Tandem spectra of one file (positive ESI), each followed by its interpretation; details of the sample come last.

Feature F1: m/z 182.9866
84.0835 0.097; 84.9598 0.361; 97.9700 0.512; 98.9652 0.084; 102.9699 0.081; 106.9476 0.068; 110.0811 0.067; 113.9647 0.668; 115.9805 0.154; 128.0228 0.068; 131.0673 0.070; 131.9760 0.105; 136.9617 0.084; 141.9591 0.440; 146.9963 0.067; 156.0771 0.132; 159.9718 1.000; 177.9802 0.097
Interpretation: Reads as inorganic or metal-containing ion. Estimated probability 0.80. It comes off at 2.0 min.

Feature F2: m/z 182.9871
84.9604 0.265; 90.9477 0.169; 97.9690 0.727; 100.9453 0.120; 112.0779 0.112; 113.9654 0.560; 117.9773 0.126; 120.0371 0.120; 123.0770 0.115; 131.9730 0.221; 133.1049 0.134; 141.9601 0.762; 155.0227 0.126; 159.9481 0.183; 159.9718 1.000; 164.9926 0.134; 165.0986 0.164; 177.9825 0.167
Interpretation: Reads as inorganic or metal-containing ion. A better scan would help confirm this. Estimated probability 0.78. It comes off at 2.2 min.

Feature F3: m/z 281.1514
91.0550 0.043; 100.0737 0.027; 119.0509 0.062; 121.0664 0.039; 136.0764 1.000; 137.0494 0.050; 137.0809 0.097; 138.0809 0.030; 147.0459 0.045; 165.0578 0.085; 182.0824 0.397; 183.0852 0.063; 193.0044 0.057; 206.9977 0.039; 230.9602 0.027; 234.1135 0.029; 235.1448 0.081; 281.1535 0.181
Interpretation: Fragments: 182.0824 C9H12NO3+, 136.0764 C8H10NO+. Likely formula C14H20N2O4 ([M+H]+, ion C14H21N2O4+). Likely class: Carboxylic acids and derivatives. Estimated probability 0.93. It comes off at 2.1 min.
Structure candidates for C14H20N2O4 [M+H]+, most likely first: Val-Tyr, CC(C)C(N)C(=O)NC(Cc1ccc(O)cc1)C(=O)O (13%); 2-(5-aminopentanoylamino)-3-(4-hydroxyphenyl)propanoic acid, NCCCCC(=O)NC(Cc1ccc(O)cc1)C(=O)O (9%); Tyrosyl-Valine, CC(C)C(NC(=O)C(N)Cc1ccc(O)cc1)C(=O)O (6%); not listed (72%)

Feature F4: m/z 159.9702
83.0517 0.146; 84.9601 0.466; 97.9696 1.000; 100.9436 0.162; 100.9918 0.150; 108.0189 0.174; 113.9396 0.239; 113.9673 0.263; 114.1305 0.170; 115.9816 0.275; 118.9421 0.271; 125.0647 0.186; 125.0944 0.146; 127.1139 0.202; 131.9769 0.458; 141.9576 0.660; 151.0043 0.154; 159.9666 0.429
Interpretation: Losses from the precursor: CO2 to 115.9816. Best ion formula, uncertain: C4H2NO4S+. A better scan would help confirm this. It comes off at 2.0 min.

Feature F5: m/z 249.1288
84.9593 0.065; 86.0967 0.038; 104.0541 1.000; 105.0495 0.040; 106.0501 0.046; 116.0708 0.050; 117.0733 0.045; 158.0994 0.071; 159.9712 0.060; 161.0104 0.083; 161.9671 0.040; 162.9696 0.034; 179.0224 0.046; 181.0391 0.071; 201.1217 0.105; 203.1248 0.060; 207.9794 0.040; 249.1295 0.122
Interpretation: Peaks explained: 117.0733 C6H13S+, 116.0708 C5H10NO2+, 106.0501 C3H8NO3+, 104.0541 C4H10NS+. Likely formula C10H20N2O3S ([M+H]+, ion C10H21N2O3S+). Likely class: Carboxylic acids and derivatives. Estimated probability 0.89. It comes off at 2.2 min.
Structure candidates for C10H20N2O3S [M+H]+, most likely first: met-val, CSCCC(N)C(=O)NC(C(=O)O)C(C)C (14%); not listed (86%)

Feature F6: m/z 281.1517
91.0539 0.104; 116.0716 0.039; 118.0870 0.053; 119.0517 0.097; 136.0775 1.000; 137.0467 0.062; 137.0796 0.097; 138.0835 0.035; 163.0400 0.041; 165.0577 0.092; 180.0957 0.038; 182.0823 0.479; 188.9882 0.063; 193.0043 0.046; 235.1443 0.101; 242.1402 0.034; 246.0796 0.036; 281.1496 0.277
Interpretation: Tentatively CCCC(N)C(=O)NC(Cc1ccc(O)cc1)C(=O)O or a related isomer (C14H20N2O4, [M+H]+). Estimated probability 0.51. It comes off at 2.2 min.

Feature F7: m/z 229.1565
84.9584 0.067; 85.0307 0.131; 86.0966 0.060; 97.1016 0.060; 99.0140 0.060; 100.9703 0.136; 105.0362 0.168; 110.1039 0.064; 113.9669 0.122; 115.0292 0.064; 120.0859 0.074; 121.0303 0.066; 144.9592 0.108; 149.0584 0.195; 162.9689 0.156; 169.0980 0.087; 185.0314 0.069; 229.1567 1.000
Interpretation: Low-mass fragments fit 97.1016 C7H13+, 86.0966 C5H12N+. Often a marker: 86.0966 (leucine or isoleucine immonium); isomers are possible. It comes off at 2.1 min.

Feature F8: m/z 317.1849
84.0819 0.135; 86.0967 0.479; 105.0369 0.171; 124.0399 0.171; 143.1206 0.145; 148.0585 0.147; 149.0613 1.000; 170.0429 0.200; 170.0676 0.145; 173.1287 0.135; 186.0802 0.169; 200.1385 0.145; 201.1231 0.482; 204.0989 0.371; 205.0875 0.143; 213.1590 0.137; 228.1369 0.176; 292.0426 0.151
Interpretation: Likely formula C13H24N4O5 ([M+H]+, ion C13H25N4O5+). A better scan would help confirm this. Estimated probability 0.77. It comes off at 2.2 min.
Structure candidates for C13H24N4O5 [M+H]+, most likely first: Leu-Asn-Ala, CC(C)CC(N)C(=O)NC(CC(N)=O)C(=O)NC(C)C(=O)O (21%); Ile-Asn-Ala, CCC(C)C(N)C(=O)NC(CC(N)=O)C(=O)NC(C)C(=O)O (9%); not listed (70%)

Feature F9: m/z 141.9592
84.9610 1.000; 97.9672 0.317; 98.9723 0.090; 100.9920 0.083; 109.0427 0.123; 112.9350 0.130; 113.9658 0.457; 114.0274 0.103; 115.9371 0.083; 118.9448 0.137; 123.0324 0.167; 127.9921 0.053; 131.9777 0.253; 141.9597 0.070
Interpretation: Reads as inorganic or metal-containing ion. Estimated probability 0.80. It comes off at 2.1 min.

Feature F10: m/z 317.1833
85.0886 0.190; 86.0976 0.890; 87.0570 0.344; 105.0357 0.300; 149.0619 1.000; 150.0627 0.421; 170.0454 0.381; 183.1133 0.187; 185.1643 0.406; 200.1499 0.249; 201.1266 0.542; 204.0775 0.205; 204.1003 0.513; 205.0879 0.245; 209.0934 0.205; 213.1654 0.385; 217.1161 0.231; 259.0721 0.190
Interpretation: Low-mass fragments fit 87.0570 C3H7N2O+, 86.0976 C5H12N+. Often a marker: 86.0976 (leucine or isoleucine immonium); isomers are possible. It comes off at 2.2 min.

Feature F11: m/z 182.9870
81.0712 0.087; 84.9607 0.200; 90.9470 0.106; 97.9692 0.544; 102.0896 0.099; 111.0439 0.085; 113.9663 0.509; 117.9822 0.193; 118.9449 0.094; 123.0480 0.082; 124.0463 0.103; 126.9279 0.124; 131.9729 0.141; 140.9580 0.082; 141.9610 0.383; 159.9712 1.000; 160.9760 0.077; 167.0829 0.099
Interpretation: Reads as inorganic or metal-containing ion. Estimated probability 0.80. It comes off at 2.1 min.

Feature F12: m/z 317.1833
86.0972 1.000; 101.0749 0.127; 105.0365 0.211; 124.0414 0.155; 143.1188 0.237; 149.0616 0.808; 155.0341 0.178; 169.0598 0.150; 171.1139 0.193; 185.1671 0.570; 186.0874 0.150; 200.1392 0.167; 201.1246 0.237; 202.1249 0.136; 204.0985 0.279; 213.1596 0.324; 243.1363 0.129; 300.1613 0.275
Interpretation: Fragments: 204.0985 C7H14N3O4+, 185.1671 C10H21N2O+, 149.0616 C9H9O2+, 86.0972 C5H12N+. Best ion formula, uncertain: C13H25N4O5+. Estimated probability 0.57. It comes off at 2.1 min.
Structure candidates for C13H24N4O5 [M+H]+, most likely first: CCC(C)C(N)C(=O)NCC(=O)NC(C)C(=O)NCC(=O)O (5%); Leu-Gln-Gly, CC(C)CC(N)C(=O)NC(CCC(N)=O)C(=O)NCC(=O)O (5%); not listed (90%)

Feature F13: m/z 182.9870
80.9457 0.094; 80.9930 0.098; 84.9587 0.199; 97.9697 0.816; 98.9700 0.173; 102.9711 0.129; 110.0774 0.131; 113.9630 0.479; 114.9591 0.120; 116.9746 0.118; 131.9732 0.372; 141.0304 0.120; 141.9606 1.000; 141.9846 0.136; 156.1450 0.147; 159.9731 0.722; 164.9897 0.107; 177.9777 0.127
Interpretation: Reads as inorganic or metal-containing ion. A better scan would help confirm this. Estimated probability 0.78. It comes off at 2.2 min.

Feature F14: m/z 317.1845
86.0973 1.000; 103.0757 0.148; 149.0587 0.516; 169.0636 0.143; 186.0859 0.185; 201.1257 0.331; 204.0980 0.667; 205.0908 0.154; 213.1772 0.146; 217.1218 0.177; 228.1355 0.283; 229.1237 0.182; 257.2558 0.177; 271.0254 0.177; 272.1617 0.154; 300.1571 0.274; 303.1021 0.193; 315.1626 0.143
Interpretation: Likely formula C13H24N4O5 ([M+H]+, ion C13H25N4O5+). A better scan would help confirm this. Estimated probability 0.79. It comes off at 2.2 min.
Structure candidates for C13H24N4O5 [M+H]+, most likely first: Leu-Asn-Ala, CC(C)CC(N)C(=O)NC(CC(N)=O)C(=O)NC(C)C(=O)O (21%); Ile-Asn-Ala, CCC(C)C(N)C(=O)NC(CC(N)=O)C(=O)NC(C)C(=O)O (9%); not listed (70%)

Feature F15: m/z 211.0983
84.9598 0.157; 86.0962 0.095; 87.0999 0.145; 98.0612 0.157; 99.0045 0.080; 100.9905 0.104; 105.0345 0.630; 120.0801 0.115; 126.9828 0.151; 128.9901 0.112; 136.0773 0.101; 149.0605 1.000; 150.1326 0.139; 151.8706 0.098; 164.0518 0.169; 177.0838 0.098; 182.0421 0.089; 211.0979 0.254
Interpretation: Low-mass fragments fit 136.0773 C8H10NO+. It comes off at 2.2 min.

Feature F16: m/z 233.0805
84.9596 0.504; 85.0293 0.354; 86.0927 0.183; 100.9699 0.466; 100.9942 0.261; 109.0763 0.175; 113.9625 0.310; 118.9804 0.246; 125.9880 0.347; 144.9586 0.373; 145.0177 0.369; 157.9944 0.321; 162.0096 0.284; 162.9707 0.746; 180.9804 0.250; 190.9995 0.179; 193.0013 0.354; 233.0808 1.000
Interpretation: Low-mass fragments fit 109.0763 C6H9N2+, 85.0293 C4H5O2+. It comes off at 2.1 min.

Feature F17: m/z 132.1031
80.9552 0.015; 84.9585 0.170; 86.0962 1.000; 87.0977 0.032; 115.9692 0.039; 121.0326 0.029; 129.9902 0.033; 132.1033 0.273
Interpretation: Tentatively Leucine, CC(C)CC(N)C(=O)O or a related isomer (C6H13NO2, [M+H]+). Estimated probability 0.60. It comes off at 2.3 min.
Structure candidates for C6H13NO2 [M+H]+, most likely first: Leucine, CC(C)CC(N)C(=O)O (60%); Isoleucine, CCC(C)C(N)C(=O)O (7%); not listed (33%)

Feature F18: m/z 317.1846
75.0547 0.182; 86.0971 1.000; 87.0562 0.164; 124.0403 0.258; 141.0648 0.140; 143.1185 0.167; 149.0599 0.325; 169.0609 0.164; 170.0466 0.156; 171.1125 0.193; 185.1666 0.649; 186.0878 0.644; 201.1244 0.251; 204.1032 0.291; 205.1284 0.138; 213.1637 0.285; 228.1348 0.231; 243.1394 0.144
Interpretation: Best ion formula, uncertain: C13H25N4O5+. This spectrum alone may not be enough to confirm it. Estimated probability 0.68. It comes off at 2.0 min.

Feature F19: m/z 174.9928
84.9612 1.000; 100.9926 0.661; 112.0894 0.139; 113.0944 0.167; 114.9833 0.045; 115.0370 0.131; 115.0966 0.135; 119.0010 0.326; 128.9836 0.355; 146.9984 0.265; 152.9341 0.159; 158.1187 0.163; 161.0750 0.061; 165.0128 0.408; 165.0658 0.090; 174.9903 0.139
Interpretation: Likely calcium adduct ion: CaC4H7O5+. Estimated probability 0.83. It comes off at 2.0 min.

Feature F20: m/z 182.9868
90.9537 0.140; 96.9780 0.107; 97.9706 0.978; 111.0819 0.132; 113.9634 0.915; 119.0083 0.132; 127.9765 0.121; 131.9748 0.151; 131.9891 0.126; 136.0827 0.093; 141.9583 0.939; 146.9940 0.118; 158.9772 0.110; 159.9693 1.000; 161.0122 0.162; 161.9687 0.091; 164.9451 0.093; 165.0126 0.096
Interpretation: Reads as inorganic or metal-containing ion. Estimated probability 0.80. It comes off at 2.2 min.

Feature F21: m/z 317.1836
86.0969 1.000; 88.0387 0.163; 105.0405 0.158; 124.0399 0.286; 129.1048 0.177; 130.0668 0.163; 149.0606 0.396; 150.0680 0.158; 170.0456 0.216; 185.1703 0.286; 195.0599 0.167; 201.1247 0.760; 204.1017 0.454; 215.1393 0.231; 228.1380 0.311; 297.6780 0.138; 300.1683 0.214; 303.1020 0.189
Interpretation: Likely formula C13H24N4O5 ([M+H]+, ion C13H25N4O5+). A better scan would help confirm this. Estimated probability 0.88. It comes off at 2.3 min.
Structure candidates for C13H24N4O5 [M+H]+, most likely first: Leu-Asn-Ala, CC(C)CC(N)C(=O)NC(CC(N)=O)C(=O)NC(C)C(=O)O (24%); Ile-Asn-Ala, CCC(C)C(N)C(=O)NC(CC(N)=O)C(=O)NC(C)C(=O)O (10%); not listed (66%)

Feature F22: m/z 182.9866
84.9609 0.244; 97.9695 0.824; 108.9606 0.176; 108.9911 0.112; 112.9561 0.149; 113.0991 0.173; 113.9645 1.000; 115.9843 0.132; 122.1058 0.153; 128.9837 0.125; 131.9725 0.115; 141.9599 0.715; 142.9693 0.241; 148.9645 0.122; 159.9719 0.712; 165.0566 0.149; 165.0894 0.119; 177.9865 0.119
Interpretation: Reads as inorganic or metal-containing ion. A better scan would help confirm this. Estimated probability 0.78. It comes off at 2.1 min.

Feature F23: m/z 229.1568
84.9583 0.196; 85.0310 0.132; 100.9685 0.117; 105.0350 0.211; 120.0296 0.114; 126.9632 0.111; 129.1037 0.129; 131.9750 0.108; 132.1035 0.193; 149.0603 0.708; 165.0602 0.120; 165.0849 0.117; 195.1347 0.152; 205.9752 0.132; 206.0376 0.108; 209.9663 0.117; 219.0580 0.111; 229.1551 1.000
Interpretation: Low-mass fragments fit 132.1035 C6H14NO2+, 129.1037 C6H13N2O+. It comes off at 2.1 min.

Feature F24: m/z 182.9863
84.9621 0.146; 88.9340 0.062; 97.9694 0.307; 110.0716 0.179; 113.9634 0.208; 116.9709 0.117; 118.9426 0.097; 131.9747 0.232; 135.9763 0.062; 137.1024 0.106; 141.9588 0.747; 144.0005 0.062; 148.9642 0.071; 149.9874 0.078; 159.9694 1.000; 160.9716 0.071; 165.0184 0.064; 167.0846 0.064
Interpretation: Reads as inorganic or metal-containing ion. Estimated probability 0.80. It comes off at 2.2 min.

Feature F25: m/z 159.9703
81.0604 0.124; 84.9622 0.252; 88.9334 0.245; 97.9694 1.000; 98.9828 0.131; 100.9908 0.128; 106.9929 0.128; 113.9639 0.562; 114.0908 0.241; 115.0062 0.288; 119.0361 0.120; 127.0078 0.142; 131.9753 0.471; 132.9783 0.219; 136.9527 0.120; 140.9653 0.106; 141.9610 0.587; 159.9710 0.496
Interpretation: Losses from the precursor: H2O to 141.9610, CO to 131.9753, CH2O2 to 113.9639. Fragments: 141.9610 C4NO3S+, 97.9694 C3NOS+. Best ion formula, uncertain: C4H2NO4S+. It comes off at 2.1 min.

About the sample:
Species: Homo sapiens
Acquired on: maXis
Study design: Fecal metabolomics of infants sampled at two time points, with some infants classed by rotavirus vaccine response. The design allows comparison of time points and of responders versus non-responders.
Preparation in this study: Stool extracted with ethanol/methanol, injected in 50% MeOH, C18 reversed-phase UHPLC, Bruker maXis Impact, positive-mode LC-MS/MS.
Recent antibiotic use: <1 month
Extract: ethanol extraction
Clinical group: rotavirus vaccine responder
Material: stool
Title: CMI - UVA Fecal Metabolomics 10.11.2018
